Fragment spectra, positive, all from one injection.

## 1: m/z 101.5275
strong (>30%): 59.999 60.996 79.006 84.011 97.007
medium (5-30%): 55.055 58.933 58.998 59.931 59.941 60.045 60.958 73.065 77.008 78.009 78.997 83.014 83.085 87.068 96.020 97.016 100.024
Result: Unassigned. RT = 79 s

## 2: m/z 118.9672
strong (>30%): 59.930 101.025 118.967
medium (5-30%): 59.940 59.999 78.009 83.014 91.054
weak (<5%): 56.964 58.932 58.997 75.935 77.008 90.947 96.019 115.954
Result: Reads as inorganic or metal-containing ion. A better scan would help confirm this. (p = 0.76). RT = 79 s

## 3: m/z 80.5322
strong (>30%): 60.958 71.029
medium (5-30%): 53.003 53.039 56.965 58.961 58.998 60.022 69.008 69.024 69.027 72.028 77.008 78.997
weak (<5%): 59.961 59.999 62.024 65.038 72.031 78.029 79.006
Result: Unassigned. RT = 75 s

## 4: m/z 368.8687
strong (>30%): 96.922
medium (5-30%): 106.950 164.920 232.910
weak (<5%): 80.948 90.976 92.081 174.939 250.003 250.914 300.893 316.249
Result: Reads as inorganic or metal-containing ion. (p = 0.65). RT = 86 s

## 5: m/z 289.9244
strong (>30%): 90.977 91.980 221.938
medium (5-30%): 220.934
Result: Reads as inorganic or metal-containing ion. (p = 0.80). RT = 83 s

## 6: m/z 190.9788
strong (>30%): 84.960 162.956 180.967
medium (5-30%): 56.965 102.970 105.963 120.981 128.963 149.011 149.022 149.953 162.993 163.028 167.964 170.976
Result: Reads as inorganic or metal-containing ion. (p = 0.65). RT = 77 s

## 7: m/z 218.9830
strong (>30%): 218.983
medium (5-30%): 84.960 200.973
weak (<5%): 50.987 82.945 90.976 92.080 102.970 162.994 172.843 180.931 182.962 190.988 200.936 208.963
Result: Likely calcium adduct ion: CaC8H5NO4+. (p = 0.67). RT = 82 s

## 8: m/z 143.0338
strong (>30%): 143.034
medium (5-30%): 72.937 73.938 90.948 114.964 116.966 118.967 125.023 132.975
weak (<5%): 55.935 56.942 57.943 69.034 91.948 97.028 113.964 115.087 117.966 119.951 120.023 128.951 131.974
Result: C6H7O4+; most likely C6H6O4 as [M+H]+. No structure assigned. RT = 48 s

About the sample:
Species: Homo sapiens
Method: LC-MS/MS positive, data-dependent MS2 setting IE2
Material: serum
Dataset: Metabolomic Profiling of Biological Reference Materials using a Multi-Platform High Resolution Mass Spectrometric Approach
